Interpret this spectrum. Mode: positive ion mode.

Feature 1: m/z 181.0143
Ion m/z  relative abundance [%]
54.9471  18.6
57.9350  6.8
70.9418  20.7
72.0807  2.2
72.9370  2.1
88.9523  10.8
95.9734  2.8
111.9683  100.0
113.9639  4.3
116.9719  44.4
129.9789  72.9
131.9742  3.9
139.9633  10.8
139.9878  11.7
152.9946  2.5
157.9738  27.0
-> Likely inorganic or metal-containing ion. (p = 0.80). Elutes at 1.0 min.

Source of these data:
Organism: Mus musculus
Acquired on: Q Exactive
Sample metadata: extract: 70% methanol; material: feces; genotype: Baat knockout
Title: BAAT knockout mouse metabolome
Keywords: Mouse, bile acid, BAAT
